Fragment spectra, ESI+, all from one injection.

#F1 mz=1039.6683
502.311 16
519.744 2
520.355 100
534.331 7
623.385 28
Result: Tentative composition C52H101N2O14P2+. A better scan would help confirm this. Some main peaks are unassigned, so the spectrum may be mixed. Retention 6.7 min.

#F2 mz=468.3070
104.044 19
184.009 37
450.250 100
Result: The ion is C22H47NO7P+. A better scan would help confirm this. Some main peaks are unassigned, so the spectrum may be mixed. Retention 6.2 min.

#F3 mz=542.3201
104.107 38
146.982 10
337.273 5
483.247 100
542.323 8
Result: Ion C26H50NNaO7P+, likely [M+Na]+ of C26H50NO7P; structure open. Likely class: Glycerophospholipids. Retention 7.0 min.
Annotated peaks: 104.107 C5H14NO+; 146.982 C2H5NaO4P+; 337.273 C21H37O3+; 483.247 C23H41NaO7P+ (loss of C3H9N); 542.323 C26H50NNaO7P+ (precursor)

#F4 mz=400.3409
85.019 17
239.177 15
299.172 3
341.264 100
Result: The ion is C23H46NO4+. Some main peaks are unassigned, so the spectrum may be mixed. Retention 7.1 min.

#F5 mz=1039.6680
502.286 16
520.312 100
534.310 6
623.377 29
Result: Tentative composition C52H101N2O14P2+. A better scan would help confirm this. Some main peaks are unassigned, so the spectrum may be mixed. Retention 6.9 min.

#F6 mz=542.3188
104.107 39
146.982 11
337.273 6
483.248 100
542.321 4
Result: Ion C26H50NNaO7P+, likely [M+Na]+ of C26H50NO7P; structure open. Likely class: Glycerophospholipids. Retention 6.9 min.
Annotated peaks: 104.107 C5H14NO+; 146.982 C2H5NaO4P+; 337.273 C21H37O3+; 483.248 C23H41NaO7P+ (loss of C3H9N); 542.321 C26H50NNaO7P+ (precursor)

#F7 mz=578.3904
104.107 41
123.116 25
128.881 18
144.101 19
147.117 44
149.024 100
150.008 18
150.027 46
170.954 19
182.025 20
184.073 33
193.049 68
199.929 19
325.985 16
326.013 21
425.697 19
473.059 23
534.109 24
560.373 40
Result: By mass alone: 147.117 C11H15+, 123.116 C9H15+, 104.107 C5H14NO+. Possible markers: 104.107 (choline). Retention 6.6 min.

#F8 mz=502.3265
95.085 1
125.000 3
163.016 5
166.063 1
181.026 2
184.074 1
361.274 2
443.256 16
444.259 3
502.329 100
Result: Tentative composition C26H49NO6P+. Retention 6.8 min.
Annotated peaks: 125.000 C2H6O4P+; 163.016 C5H8O4P+; 181.026 C5H10O5P+; 184.074 C5H15NO4P+; 361.274 C23H37O3+ (loss of C3H12NO3P); 443.256 C23H40O6P+ (loss of C3H9N); 502.329 C26H49NO6P+ (precursor)

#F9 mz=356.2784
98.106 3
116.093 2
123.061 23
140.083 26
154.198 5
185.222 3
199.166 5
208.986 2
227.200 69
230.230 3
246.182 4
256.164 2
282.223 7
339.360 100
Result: Tentative composition C20H38NO4+. A better scan would help confirm this. Some main peaks are unassigned, so the spectrum may be mixed. Retention 6.3 min.

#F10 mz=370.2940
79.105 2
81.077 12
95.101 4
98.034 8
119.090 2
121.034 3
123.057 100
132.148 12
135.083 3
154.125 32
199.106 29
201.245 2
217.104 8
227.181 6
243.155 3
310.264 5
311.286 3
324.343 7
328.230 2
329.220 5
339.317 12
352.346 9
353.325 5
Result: Tentative composition C21H40NO4+. A better scan would help confirm this. Some main peaks are unassigned, so the spectrum may be mixed. Retention 7.1 min.

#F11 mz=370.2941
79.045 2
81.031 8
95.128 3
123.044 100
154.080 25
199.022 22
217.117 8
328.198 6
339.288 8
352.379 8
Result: Tentative composition C21H40NO4+. Retention 6.3 min.
Annotated peaks: 123.044 C7H7O2+

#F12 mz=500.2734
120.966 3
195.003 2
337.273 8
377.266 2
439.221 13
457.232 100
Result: Tentatively the lipid LPE 18:2 (C23H44NO7P, [M+Na]+). Retention 7.1 min.
Annotated peaks: 337.273 C21H37O3+ (loss of C2H7NNaO4P); 439.221 C21H37NaO6P+ (loss of C2H7NO); 457.232 C21H39NaO7P+ (loss of C2H5N)

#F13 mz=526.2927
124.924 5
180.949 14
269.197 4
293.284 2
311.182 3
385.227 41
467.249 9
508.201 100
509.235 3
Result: Tentative composition C27H45NO7P+. A better scan would help confirm this. Retention 6.7 min.

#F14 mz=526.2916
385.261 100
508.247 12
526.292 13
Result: Tentative composition C30H36N7O2+. A better scan would help confirm this. Retention 6.5 min.

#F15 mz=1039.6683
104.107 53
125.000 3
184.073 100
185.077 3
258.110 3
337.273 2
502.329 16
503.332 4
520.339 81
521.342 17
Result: Tentative composition C52H101N2O14P2+. Likely class: Glycerophospholipids. Retention 6.7 min.
Annotated peaks: 104.107 C5H14NO+; 184.073 C5H15NO4P+

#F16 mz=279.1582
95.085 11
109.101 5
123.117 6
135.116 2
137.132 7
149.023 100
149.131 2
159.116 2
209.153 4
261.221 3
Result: Ion C16H23O4+, likely [M+H]+ of C16H22O4; structure open. Likely class: Benzene and substituted derivatives. Retention 6.3 min.
Structure candidates for C16H22O4 [M+H]+, most likely first: Dibutyl phthalate, CCCCOC(=O)c1ccccc1C(=O)OCCCC (30%); Diisobutyl phthalate, CC(C)COC(=O)c1ccccc1C(=O)OCC(C)C (10%); MEHP, CCCCC(CC)COC(=O)c1ccccc1C(=O)O (4%); other (56%)
Annotated peaks: 95.085 C7H11+ (loss of C9H12O4); 109.101 C8H13+ (loss of C8H10O4); 123.117 C9H15+ (loss of C7H8O4); 137.132 C10H17+ (loss of C6H6O4); 149.023 C8H5O3+ (loss of C8H18O)

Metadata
Species: Homo sapiens
Acquired on: LTQ Velos ETD
Material: blood plasma
Method: LC-MS/MS lipidomics positive mode
Clinical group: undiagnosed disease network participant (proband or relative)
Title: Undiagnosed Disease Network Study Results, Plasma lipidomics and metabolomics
